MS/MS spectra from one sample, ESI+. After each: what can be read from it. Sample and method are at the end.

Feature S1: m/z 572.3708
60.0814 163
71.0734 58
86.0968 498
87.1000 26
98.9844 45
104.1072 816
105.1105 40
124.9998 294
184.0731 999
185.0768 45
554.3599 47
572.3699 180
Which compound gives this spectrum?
Best ion formula, uncertain: C28H56NNaO7P+. This ion alone may not settle the call. Estimated probability 0.90. Retention time: 3.0 min.
Annotated peaks: 572.3699 precursor; 554.3599 C28H54NNaO6P+ (loss of H2O); 104.1072 C5H14NO+; 86.0968 C5H12N+; 60.0814 C3H10N+

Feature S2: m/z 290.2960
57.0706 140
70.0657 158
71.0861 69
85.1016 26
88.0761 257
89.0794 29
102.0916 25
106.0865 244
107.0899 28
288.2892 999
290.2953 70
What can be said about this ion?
Small ions: 88.0761 C4H10NO+, 71.0861 C5H11+, 70.0657 C4H8N+, 57.0706 C4H9+. Retention time: 2.7 min.

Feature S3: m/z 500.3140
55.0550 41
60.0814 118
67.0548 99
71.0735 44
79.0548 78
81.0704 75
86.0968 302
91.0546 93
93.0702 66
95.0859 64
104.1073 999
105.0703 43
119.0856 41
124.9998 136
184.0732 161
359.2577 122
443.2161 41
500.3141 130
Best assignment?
Ion formula C26H47NO6P+; adduct and structure open. Class: Glycerophospholipids. Estimated probability 0.97. Retention time: 2.8 min.
Annotated peaks: 500.3141 precursor; 359.2577 C23H35O3+; 184.0732 C5H15NO4P+; 124.9998 C2H6O4P+; 119.0856 C9H11+; 105.0703 C8H9+; 104.1073 C5H14NO+; 95.0859 C7H11+; 93.0702 C7H9+; 91.0546 C7H7+; 86.0968 C5H12N+; 81.0704 C6H9+; 79.0548 C6H7+; 67.0548 C5H7+; 60.0814 C3H10N+; 55.0550 C4H7+

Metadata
Organism: Mus musculus
Instrument: Q Exactive Plus
Study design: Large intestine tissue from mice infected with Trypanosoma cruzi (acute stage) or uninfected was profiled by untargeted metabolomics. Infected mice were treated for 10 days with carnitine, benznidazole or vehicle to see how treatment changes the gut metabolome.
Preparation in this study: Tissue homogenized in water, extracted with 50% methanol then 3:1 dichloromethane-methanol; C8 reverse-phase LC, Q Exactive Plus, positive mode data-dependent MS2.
Intestine segment position: C
Treatment: none (uninfected)
Material: large intestine tissue
Health: uninfected
Time: 10 days of treatment
Dataset: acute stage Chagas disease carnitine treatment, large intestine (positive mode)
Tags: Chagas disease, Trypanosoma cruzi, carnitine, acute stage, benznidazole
